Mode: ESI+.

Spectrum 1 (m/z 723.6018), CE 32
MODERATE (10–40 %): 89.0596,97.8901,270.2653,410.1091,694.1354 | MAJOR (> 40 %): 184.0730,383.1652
Best ion formula, uncertain: C39H84N2O7P+. Observed at 16.8 min.

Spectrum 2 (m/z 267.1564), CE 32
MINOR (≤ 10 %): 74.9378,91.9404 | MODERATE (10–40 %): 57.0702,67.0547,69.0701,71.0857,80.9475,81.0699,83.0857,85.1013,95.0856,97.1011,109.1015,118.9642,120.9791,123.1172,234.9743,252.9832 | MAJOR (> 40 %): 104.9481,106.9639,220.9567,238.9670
Fragments with one fitting formula: 123.1172 C9H15+, 109.1015 C8H13+, 97.1011 C7H13+, 95.0856 C7H11+, 85.1013 C6H13+, 83.0857 C6H11+, 81.0699 C6H9+, 71.0857 C5H11+, 69.0701 C5H9+, 67.0547 C5H7+, 57.0702 C4H9+. The spectrum may be mixed. Observed at 16.8 min.

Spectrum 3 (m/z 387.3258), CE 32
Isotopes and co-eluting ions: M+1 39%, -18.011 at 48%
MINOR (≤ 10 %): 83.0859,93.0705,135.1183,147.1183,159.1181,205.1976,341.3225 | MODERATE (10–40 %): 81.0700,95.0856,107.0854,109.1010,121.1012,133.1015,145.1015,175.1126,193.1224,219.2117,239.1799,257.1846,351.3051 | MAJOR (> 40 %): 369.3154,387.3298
Losses from the precursor: H2O to 369.3154, 2 H2O to 351.3051. Ranked ion formulas (unconfirmed): C26H43O2+ (72% of fragment height). Under C26H43O2+: main product ions: 369.3154 C26H41O+, 351.3051 C26H39+, 219.2117 C16H27+, 193.1224 C12H17O2+, 175.1126 C12H15O+, 145.1015 C11H13+, 133.1015 C10H13+, 121.1012 C9H13+, 109.1010 C8H13+, 107.0854 C8H11+, 95.0856 C7H11+, 93.0705 C7H9+, 83.0859 C6H11+, 81.0700 C6H9+. Observed at 16.8 min.

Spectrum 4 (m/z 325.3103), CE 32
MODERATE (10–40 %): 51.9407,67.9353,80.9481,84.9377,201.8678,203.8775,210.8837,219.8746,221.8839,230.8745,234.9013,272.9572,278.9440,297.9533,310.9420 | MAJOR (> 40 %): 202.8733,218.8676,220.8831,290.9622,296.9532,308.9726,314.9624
Ion formula C21H41O2+; adduct and structure open. This ion alone may not settle the call. Much of the strong signal is not assigned to this ion. The spectrum may be mixed. Observed at 16.9 min.

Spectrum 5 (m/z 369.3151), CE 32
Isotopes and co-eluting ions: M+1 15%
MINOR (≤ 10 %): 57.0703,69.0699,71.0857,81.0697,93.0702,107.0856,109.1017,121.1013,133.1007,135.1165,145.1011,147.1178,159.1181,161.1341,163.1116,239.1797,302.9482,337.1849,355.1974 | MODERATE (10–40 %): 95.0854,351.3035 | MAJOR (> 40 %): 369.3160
Ion formula C26H41O+; adduct and structure open. This ion alone may not settle the call. (p = 0.96). Observed at 16.9 min.
Annotated peaks: m/z 57.0703 C4H9+; m/z 69.0699 C5H9+; m/z 71.0857 C5H11+; m/z 81.0697 C6H9+; m/z 93.0702 C7H9+; m/z 95.0854 C7H11+; m/z 107.0856 C8H11+; m/z 109.1017 C8H13+; m/z 121.1013 C9H13+; m/z 133.1007 C10H13+; m/z 135.1165 C10H15+; m/z 145.1011 C11H13+; m/z 147.1178 C11H15+; m/z 163.1116 C11H15O+; m/z 239.1797 C18H23+; m/z 369.3160 C26H41O+ (precursor)

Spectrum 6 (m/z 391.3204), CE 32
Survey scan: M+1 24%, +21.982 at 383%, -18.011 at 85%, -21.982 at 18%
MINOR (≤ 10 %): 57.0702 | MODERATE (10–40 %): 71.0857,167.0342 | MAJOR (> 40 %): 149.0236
Ion C25H43O3+, likely [M+H]+ of C25H42O3; structure open. Observed at 16.9 min.

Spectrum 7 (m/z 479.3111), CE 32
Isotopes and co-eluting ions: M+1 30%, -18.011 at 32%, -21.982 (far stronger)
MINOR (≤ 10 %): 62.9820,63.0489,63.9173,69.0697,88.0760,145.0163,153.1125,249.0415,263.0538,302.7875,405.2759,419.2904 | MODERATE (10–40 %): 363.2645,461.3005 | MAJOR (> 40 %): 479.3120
Losses from the precursor: H2O to 461.3005, C2H4O2 to 419.2904. Fragments with one fitting formula: 88.0760 C4H10NO+, 69.0697 C5H9+. Observed at 16.9 min.

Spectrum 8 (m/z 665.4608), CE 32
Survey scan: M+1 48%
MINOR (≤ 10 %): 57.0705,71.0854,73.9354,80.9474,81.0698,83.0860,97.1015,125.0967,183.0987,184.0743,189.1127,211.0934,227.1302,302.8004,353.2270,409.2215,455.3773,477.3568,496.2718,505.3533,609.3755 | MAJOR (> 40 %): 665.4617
Best ion formula, uncertain: C36H66NaO9+. Observed at 16.9 min.
Annotated peaks: m/z 57.0705 C4H9+; m/z 71.0854 C5H11+; m/z 81.0698 C6H9+; m/z 83.0860 C6H11+; m/z 97.1015 C7H13+; m/z 125.0967 C8H13O+; m/z 183.0987 C8H16NaO3+; m/z 189.1127 C9H17O4+; m/z 211.0934 C9H16NaO4+; m/z 353.2270 C27H29+; m/z 409.2215 C20H34NaO7+; m/z 665.4617 C36H66NaO9+ (precursor)

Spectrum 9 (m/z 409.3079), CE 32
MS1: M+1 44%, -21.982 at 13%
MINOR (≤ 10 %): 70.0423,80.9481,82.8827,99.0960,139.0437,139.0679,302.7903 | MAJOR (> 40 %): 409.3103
Ion formula C26H42NaO2+; adduct and structure open. This ion alone may not settle the call. Observed at 17.0 min.

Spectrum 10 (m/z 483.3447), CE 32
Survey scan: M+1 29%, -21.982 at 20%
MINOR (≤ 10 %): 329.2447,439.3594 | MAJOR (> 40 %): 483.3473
Ion formula C29H48NaO4+; adduct and structure open. This ion alone may not settle the call. Observed at 17.0 min.

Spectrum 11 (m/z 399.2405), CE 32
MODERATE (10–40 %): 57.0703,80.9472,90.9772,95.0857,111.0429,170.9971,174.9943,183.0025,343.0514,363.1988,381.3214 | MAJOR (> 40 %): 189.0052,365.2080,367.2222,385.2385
Fragments with one fitting formula: 95.0857 C7H11+, 57.0703 C4H9+. Observed at 17.1 min.

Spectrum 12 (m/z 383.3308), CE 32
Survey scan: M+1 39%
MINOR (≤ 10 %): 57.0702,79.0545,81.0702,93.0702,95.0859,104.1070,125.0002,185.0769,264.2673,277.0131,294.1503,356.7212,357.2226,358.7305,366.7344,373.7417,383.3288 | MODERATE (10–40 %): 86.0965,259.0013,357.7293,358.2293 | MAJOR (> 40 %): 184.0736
Fragments with one fitting formula: 104.1070 C5H14NO+, 95.0859 C7H11+, 93.0702 C7H9+, 86.0965 C5H12N+, 81.0702 C6H9+, 57.0702 C4H9+. Observed at 17.4 min.

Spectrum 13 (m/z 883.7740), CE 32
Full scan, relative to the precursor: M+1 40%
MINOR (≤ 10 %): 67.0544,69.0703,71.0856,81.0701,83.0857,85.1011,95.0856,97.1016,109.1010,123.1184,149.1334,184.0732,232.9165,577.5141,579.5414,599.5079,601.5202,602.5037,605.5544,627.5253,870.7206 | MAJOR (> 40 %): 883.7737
Ion formula C55H104NaO6+; adduct and structure open. Class: Glycerolipids. (p = 0.97). Observed at 17.6 min.
Annotated peaks: m/z 67.0544 C5H7+; m/z 69.0703 C5H9+; m/z 71.0856 C5H11+; m/z 81.0701 C6H9+; m/z 83.0857 C6H11+; m/z 85.1011 C6H13+; m/z 95.0856 C7H11+; m/z 97.1016 C7H13+; m/z 109.1010 C8H13+; m/z 149.1334 C11H17+; m/z 184.0732 C9H12O4+•; m/z 601.5202 C39H69O4+; m/z 883.7737 C55H104NaO6+ (precursor)

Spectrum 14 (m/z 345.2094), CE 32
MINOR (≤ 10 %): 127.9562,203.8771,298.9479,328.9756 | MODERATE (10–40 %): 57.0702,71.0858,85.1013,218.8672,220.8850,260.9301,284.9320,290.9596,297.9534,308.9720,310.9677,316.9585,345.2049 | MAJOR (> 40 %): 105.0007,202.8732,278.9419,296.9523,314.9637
Fragments with one fitting formula: 85.1013 C6H13+, 71.0858 C5H11+, 57.0702 C4H9+. The spectrum may be mixed. Observed at 17.7 min.

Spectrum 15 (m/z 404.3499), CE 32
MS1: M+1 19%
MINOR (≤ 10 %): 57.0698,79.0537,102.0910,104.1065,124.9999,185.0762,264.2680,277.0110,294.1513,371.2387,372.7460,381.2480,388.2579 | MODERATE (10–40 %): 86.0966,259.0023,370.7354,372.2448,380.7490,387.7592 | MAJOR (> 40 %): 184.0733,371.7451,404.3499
Fragments with one fitting formula: 86.0966 C5H12N+, 57.0698 C4H9+. Observed at 17.8 min.

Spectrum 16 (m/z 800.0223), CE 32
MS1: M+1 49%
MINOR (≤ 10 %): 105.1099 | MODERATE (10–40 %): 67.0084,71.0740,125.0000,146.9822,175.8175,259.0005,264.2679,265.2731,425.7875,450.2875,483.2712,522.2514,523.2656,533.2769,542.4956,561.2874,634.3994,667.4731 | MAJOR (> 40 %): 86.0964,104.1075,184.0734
Fragments with one fitting formula: 104.1075 C5H14NO+, 86.0964 C5H12N+. Commonly read as 104.1075 (choline), though other structures fit. Observed at 17.9 min.

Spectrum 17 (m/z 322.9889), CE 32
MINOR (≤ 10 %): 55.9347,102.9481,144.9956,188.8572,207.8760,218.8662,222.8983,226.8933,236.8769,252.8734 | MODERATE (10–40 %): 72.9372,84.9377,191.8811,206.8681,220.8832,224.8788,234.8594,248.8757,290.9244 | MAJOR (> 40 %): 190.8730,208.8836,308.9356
Likely inorganic or metal-containing ion. (p = 0.80) The spectrum may be mixed. Observed at 18.0 min.

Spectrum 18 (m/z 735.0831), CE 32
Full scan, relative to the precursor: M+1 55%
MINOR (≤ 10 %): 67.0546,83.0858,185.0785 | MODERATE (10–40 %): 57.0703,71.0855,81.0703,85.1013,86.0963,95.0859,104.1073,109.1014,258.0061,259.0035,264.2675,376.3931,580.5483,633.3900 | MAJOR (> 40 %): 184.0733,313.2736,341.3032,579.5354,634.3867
Fragments with one fitting formula: 109.1014 C8H13+, 104.1073 C5H14NO+, 95.0859 C7H11+, 86.0963 C5H12N+, 85.1013 C6H13+, 83.0858 C6H11+, 81.0703 C6H9+, 71.0855 C5H11+, 67.0546 C5H7+, 57.0703 C4H9+. Commonly read as 104.1073 (choline), though other structures fit. Observed at 18.0 min.

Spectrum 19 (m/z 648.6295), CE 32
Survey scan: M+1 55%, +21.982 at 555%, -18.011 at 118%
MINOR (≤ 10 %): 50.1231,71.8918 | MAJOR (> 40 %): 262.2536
A weak lead: Cer 42:2;O2, C42H81NO3, [M+H]+. This scan alone may not settle the call. (p = 0.57). Observed at 18.1 min.
Annotated peaks: m/z 262.2536 C18H32N+

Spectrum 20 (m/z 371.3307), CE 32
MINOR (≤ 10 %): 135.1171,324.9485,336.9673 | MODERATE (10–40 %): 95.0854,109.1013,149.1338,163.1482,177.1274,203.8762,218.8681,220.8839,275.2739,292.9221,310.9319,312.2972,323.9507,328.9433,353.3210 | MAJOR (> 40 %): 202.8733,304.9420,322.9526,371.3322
Losses from the precursor: H2O to 353.3210. Fragments with one fitting formula: 163.1482 C12H19+, 135.1171 C10H15+, 109.1013 C8H13+, 95.0854 C7H11+. The spectrum may be mixed. Observed at 18.1 min.

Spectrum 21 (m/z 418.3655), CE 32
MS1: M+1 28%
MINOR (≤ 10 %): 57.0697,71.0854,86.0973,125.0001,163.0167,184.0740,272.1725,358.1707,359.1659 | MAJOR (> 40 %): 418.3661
Fragments with one fitting formula: 71.0854 C5H11+, 57.0697 C4H9+. Observed at 18.2 min.

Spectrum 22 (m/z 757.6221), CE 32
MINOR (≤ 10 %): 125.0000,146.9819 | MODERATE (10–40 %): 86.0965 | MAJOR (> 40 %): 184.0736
Ion C43H86N2O6P+, likely [M+H]+ of C43H85N2O6P; structure open. Class: Sphingolipids. (p = 0.88) The spectrum may be mixed. Observed at 18.5 min.
Annotated peaks: m/z 86.0965 C5H12N+; m/z 125.0000 C2H6O4P+; m/z 184.0736 C5H15NO4P+

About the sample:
MS platform: Thermo Q Exactive HF-X Orbitrap
Preparation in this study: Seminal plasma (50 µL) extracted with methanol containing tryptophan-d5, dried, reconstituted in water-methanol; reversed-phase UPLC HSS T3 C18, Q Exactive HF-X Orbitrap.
Run type: pooled QC
Sample metadata: chromatography: Reversed phase; Acquity UPLC HSS T3 C18 (100 x 2.1mm, 1.8um); material: Seminal plasma
Data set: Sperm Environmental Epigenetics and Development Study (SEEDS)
